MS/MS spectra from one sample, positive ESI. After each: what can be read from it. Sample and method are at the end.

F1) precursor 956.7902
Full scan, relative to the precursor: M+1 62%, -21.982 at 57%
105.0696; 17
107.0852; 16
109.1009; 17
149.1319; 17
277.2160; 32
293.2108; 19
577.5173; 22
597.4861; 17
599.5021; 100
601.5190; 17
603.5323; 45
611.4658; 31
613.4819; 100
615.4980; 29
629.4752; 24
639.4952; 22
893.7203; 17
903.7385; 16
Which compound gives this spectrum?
C59H106NO8+; most likely C59H102O8 as [M+NH4]+. No structure assigned. (p = 0.91). Observed at 9.7 min. Collision energy 35.
Fragment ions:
  m/z 105.0696 C8H9+
  m/z 107.0852 C8H11+
  m/z 109.1009 C8H13+
  m/z 149.1319 C11H17+
  m/z 277.2160 C18H29O2+
  m/z 293.2108 C18H29O3+
  m/z 577.5173 C37H69O4+
  m/z 597.4861 C39H65O4+
  m/z 599.5021 C39H67O4+
  m/z 601.5190 C39H69O4+
  m/z 603.5323 C39H71O4+
  m/z 611.4658 C39H63O5+
  m/z 613.4819 C39H65O5+
  m/z 615.4980 C39H67O5+
  m/z 629.4752 C39H65O6+
  m/z 639.4952 C41H67O5+
  m/z 893.7203 C57H97O7+
  m/z 903.7385 C59H99O6+

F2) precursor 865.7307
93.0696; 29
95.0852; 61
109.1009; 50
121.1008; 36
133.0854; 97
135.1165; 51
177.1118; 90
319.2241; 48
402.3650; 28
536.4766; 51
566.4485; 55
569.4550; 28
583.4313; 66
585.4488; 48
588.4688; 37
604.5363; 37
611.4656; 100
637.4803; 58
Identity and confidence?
Fragments with one fitting formula: 135.1165 C10H15+, 121.1008 C9H13+, 109.1009 C8H13+, 95.0852 C7H11+, 93.0696 C7H9+. No formula scored well. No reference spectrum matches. The spectrum may be mixed. Observed at 9.7 min. Collision energy 35.

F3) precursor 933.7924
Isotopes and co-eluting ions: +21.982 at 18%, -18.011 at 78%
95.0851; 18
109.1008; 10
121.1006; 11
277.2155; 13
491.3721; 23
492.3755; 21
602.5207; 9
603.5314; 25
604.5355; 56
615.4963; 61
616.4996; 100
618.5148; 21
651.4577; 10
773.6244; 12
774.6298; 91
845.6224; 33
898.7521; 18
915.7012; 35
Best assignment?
Ion formula C57H106NO8+; adduct and structure open. The selected precursor is its M+1 isotope peak. Observed at 9.7 min. Collision energy 35.

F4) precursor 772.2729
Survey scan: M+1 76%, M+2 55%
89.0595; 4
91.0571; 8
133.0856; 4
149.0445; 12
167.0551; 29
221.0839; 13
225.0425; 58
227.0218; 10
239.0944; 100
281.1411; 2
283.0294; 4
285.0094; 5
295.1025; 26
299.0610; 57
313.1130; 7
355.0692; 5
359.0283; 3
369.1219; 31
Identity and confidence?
Likely siloxane background ion. (p = 0.95). Observed at 9.7 min. Collision energy 35.

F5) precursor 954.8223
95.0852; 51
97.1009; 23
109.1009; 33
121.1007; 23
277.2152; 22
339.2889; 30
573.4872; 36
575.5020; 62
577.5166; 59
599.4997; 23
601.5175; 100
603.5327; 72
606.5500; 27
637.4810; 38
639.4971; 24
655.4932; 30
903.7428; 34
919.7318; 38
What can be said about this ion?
Fragments with one fitting formula: 121.1007 C9H13+, 109.1009 C8H13+, 97.1009 C7H13+, 95.0852 C7H11+. No formula scored well. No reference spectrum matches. The spectrum may be mixed. Observed at 9.7 min. Collision energy 35.

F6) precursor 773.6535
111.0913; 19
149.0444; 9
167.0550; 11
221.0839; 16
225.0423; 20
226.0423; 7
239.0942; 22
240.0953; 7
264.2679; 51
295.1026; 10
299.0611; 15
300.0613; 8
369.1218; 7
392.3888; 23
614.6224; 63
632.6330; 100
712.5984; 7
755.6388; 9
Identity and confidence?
Tentatively the lipid PE-Cer 42:1;O2 (C44H89N2O6P, [M+H]+). This scan alone may not settle the call. (p = 0.68) The spectrum may be mixed. Observed at 9.7 min. Collision energy 35.
Fragment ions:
  m/z 111.0913 C6H11N2+
  m/z 264.2679 C18H34N+
  m/z 392.3888 C26H50NO+
  m/z 614.6224 C42H80NO+
  m/z 632.6330 C42H82NO2+
  m/z 712.5984 C42H83NO5P+
  m/z 755.6388 C44H88N2O5P+

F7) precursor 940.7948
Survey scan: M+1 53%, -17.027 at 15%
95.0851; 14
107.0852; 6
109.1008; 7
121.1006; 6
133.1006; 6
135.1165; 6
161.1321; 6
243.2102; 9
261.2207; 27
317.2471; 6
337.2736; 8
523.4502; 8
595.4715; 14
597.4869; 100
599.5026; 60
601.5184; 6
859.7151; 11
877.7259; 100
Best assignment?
Tentative composition C59H106NO7+. Observed at 9.7 min. Collision energy 35.
Fragment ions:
  m/z 95.0851 C7H11+
  m/z 107.0852 C8H11+
  m/z 109.1008 C8H13+
  m/z 121.1006 C9H13+
  m/z 135.1165 C10H15+
  m/z 161.1321 C12H17+
  m/z 243.2102 C18H27+
  m/z 261.2207 C18H29O+
  m/z 317.2471 C21H33O2+
  m/z 337.2736 C21H37O3+
  m/z 523.4502 C36H59O2+
  m/z 595.4715 C39H63O4+
  m/z 597.4869 C39H65O4+
  m/z 599.5026 C39H67O4+
  m/z 601.5184 C39H69O4+
  m/z 859.7151 C57H95O5+
  m/z 877.7259 C57H97O6+

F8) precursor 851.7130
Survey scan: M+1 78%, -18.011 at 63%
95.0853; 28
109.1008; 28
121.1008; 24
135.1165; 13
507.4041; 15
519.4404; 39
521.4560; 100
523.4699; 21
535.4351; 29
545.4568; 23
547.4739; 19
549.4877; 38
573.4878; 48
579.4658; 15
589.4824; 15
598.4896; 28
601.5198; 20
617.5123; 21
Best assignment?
Tentative composition C55H95O6+. (p = 0.59). Observed at 9.7 min. Collision energy 35.
Fragment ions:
  m/z 95.0853 C7H11+
  m/z 109.1008 C8H13+
  m/z 121.1008 C9H13+
  m/z 135.1165 C10H15+
  m/z 507.4041 C31H55O5+
  m/z 519.4404 C33H59O4+
  m/z 521.4560 C33H61O4+
  m/z 523.4699 C33H63O4+
  m/z 535.4351 C33H59O5+
  m/z 545.4568 C35H61O4+
  m/z 549.4877 C35H65O4+
  m/z 573.4878 C37H65O4+
  m/z 589.4824 C37H65O5+
  m/z 617.5123 C39H69O5+

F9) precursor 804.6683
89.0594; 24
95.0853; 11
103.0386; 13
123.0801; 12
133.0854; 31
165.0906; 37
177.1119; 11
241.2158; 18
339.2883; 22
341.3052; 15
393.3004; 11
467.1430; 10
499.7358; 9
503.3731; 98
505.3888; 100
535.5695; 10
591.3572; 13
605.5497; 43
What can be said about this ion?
Tentative composition C49H90NO7+. The spectrum may be mixed. Observed at 9.8 min. Collision energy 35.
Fragment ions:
  m/z 95.0853 C7H11+
  m/z 103.0386 C4H7O3+
  m/z 123.0801 C8H11O+
  m/z 165.0906 C10H13O2+
  m/z 241.2158 C15H29O2+
  m/z 339.2883 C21H39O3+
  m/z 341.3052 C21H41O3+
  m/z 393.3004 C27H39NO+•
  m/z 503.3731 C31H51O5+
  m/z 505.3888 C31H53O5+
  m/z 605.5497 C39H73O4+

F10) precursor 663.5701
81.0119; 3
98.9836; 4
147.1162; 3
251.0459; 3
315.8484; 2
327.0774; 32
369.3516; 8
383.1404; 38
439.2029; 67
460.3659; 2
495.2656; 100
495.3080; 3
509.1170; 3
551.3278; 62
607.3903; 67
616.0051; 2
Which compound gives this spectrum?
Ion formula C45H75O3+; adduct and structure open. This scan alone may not settle the call. Some main peaks are unassigned, so the spectrum may be mixed. Observed at 9.8 min. Collision energy 35.

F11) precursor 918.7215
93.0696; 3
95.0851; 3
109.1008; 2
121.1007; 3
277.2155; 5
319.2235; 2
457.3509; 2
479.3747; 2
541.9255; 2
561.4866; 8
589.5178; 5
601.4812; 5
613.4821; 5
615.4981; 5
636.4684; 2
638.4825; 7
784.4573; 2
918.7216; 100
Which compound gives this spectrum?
Fragments with one fitting formula: 121.1007 C9H13+, 109.1008 C8H13+, 95.0851 C7H11+, 93.0696 C7H9+. No formula scored well. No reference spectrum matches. The spectrum may be mixed. Observed at 9.8 min. Collision energy 35.

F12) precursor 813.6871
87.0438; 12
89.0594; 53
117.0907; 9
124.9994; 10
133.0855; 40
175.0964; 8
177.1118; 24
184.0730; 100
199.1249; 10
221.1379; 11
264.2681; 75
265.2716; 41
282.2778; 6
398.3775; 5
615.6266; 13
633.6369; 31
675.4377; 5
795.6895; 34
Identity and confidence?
Likely the lipid SM 42:2;O2 (C47H93N2O6P, [M+H]+). This scan alone may not settle the call. (p = 0.87) The spectrum may be mixed. Observed at 9.8 min. Collision energy 35.
Fragment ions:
  m/z 87.0438 C4H7O2+
  m/z 117.0907 C6H13O2+
  m/z 124.9994 C2H6O4P+
  m/z 184.0730 C5H15NO4P+
  m/z 264.2681 C18H34N+
  m/z 282.2778 C18H36NO+
  m/z 398.3775 C28H48N+

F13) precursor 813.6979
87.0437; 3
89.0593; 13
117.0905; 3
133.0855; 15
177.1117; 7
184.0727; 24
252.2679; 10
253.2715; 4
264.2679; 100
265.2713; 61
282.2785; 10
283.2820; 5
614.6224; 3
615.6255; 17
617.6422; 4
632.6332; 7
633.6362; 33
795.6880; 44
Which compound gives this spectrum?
[M+H]+ of HexCer 42:1;O2, C48H93NO8. The selected precursor is its M+1 isotope peak. (p = 0.93) The spectrum may be mixed. Observed at 9.8 min. Collision energy 35.

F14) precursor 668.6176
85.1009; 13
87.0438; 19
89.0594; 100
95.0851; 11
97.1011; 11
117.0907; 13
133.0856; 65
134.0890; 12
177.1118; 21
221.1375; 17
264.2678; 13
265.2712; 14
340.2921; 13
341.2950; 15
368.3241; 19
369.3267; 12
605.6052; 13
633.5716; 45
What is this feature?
C41H82NO5+; most likely C41H78O5 as [M+NH4]+. No structure assigned. (p = 0.78) The spectrum may be mixed. Observed at 9.8 min. Collision energy 35.
Fragment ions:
  m/z 85.1009 C6H13+
  m/z 87.0438 C4H7O2+
  m/z 95.0851 C7H11+
  m/z 97.1011 C7H13+
  m/z 117.0907 C6H13O2+
  m/z 264.2678 C18H34N+

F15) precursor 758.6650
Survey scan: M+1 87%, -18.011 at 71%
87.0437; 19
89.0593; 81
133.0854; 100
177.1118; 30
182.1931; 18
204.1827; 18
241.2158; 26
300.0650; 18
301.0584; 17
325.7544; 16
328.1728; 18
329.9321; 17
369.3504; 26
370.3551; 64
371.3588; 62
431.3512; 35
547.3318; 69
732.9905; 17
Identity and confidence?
Tentative composition C48H88NO5+. Observed at 9.8 min. Collision energy 35.

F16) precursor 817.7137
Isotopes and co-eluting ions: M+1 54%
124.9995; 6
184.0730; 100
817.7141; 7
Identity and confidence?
C47H98N2O6P+; most likely C47H97N2O6P as [M+H]+. No structure assigned. Class: Sphingolipids. (p = 0.87). Observed at 9.8 min. Collision energy 35.
Fragment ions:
  m/z 124.9995 C2H6O4P+
  m/z 184.0730 C5H15NO4P+
  m/z 817.7141 C47H98N2O6P+ precursor

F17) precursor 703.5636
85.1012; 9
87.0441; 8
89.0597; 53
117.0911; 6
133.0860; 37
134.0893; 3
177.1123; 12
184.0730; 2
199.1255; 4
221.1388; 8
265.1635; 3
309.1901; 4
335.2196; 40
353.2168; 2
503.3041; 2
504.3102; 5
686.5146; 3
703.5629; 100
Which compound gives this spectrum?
Fragments with one fitting formula: 117.0911 C6H13O2+, 89.0597 C4H9O2+, 87.0441 C4H7O2+, 85.1012 C6H13+. No formula scored well. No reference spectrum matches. The spectrum may be mixed. Observed at 9.8 min. Collision energy 35.

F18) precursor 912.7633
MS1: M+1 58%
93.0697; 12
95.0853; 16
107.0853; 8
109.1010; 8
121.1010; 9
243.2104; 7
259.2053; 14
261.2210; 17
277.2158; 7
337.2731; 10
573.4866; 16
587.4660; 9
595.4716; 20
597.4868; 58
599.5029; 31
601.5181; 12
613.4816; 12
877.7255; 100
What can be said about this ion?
Tentative composition C57H102NO7+. Observed at 9.8 min. Collision energy 35.
Fragment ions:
  m/z 93.0697 C7H9+
  m/z 95.0853 C7H11+
  m/z 107.0853 C8H11+
  m/z 109.1010 C8H13+
  m/z 121.1010 C9H13+
  m/z 243.2104 C18H27+
  m/z 259.2053 C18H27O+
  m/z 261.2210 C18H29O+
  m/z 277.2158 C18H29O2+
  m/z 337.2731 C21H37O3+
  m/z 573.4866 C37H65O4+
  m/z 587.4660 C37H63O5+
  m/z 595.4716 C39H63O4+
  m/z 597.4868 C39H65O4+
  m/z 599.5029 C39H67O4+
  m/z 601.5181 C39H69O4+
  m/z 613.4816 C39H65O5+
  m/z 877.7255 C57H97O6+

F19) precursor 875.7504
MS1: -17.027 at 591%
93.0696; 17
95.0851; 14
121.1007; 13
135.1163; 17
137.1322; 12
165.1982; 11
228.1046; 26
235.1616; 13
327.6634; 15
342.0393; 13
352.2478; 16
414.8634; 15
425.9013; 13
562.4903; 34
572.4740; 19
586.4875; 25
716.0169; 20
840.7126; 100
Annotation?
Mass differences fit H2O + NH3 to 840.7126. Fragments with one fitting formula: 137.1322 C10H17+, 135.1163 C10H15+, 121.1007 C9H13+, 95.0851 C7H11+, 93.0696 C7H9+. No formula scored well. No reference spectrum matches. Observed at 9.8 min. Collision energy 35.

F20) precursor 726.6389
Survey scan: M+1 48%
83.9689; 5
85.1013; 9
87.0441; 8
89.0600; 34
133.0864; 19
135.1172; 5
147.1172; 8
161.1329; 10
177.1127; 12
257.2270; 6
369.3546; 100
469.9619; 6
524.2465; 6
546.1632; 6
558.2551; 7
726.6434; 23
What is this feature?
Fragments with one fitting formula: 89.0600 C4H9O2+, 87.0441 C4H7O2+, 85.1013 C6H13+. No formula scored well. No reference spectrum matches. Observed at 9.8 min. Collision energy 35.

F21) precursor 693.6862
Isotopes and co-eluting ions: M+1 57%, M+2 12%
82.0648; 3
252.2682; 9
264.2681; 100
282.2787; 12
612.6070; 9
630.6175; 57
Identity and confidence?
Tentatively the lipid Cer 44:2;O2 (C44H85NO3, [M+NH4]+). (p = 0.66). Observed at 9.9 min. Collision energy 35.
Fragment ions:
  m/z 252.2682 C17H34N+
  m/z 264.2681 C18H34N+
  m/z 282.2787 C18H36NO+
  m/z 612.6070 C42H78NO+
  m/z 630.6175 C42H80NO2+

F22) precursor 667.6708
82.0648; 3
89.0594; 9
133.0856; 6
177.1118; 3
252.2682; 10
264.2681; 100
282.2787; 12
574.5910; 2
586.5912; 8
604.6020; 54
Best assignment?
Tentatively the lipid Cer 42:1;O2 (C42H83NO3, [M+NH4]+). (p = 0.90) The spectrum may be mixed. Observed at 9.9 min. Collision energy 35.
Fragment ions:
  m/z 252.2682 C17H34N+
  m/z 264.2681 C18H34N+
  m/z 282.2787 C18H36NO+
  m/z 586.5912 C40H76NO+
  m/z 604.6020 C40H78NO2+

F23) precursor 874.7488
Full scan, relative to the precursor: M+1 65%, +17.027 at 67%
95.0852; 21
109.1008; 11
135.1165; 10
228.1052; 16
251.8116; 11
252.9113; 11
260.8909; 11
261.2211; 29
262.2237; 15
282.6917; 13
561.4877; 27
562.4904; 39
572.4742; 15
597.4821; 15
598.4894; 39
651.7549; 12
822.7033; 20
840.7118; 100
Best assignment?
Fragments with one fitting formula: 135.1165 C10H15+, 109.1008 C8H13+, 95.0852 C7H11+. No formula scored well. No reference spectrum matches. Observed at 9.9 min. Collision energy 35.

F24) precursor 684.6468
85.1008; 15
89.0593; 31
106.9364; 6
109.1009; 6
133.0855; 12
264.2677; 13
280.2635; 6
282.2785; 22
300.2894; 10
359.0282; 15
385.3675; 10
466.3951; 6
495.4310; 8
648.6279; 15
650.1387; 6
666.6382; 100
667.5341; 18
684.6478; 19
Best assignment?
C42H86NO5+; most likely C42H85NO5 as [M+H]+. No structure assigned. This scan alone may not settle the call. (p = 0.77) The spectrum may be mixed. Observed at 9.9 min. Collision energy 35.
Fragment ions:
  m/z 85.1008 C6H13+
  m/z 109.1009 C8H13+
  m/z 264.2677 C18H34N+
  m/z 280.2635 C18H34NO+
  m/z 282.2785 C18H36NO+
  m/z 300.2894 C18H38NO2+
  m/z 385.3675 C24H49O3+
  m/z 648.6279 C42H82NO3+
  m/z 666.6382 C42H84NO4+
  m/z 684.6478 C42H86NO5+ precursor

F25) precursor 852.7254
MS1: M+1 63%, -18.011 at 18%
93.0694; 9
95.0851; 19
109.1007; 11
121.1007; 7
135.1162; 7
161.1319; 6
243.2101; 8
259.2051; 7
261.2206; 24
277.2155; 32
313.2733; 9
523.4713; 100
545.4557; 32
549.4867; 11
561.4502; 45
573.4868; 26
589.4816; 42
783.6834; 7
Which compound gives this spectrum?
C51H98NO8+; most likely C51H94O8 as [M+NH4]+. No structure assigned. (p = 0.82). Observed at 9.9 min. Collision energy 35.
Fragment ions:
  m/z 93.0694 C7H9+
  m/z 95.0851 C7H11+
  m/z 109.1007 C8H13+
  m/z 121.1007 C9H13+
  m/z 135.1162 C10H15+
  m/z 161.1319 C12H17+
  m/z 243.2101 C18H27+
  m/z 259.2051 C18H27O+
  m/z 261.2206 C18H29O+
  m/z 277.2155 C18H29O2+
  m/z 313.2733 C19H37O3+
  m/z 523.4713 C33H63O4+
  m/z 549.4867 C35H65O4+

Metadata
Species: Homo sapiens
MS platform: Obitrap ID-X Tribrid
Study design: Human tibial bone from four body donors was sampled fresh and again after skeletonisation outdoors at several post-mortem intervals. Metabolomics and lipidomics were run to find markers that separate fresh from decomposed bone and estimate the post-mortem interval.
Time: 2-10 days (fresh, pre-placement)
Decomposition stage: Fresh
Method: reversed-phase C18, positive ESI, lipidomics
Clinical group: deceased body donor
Material: tibial bone
Study: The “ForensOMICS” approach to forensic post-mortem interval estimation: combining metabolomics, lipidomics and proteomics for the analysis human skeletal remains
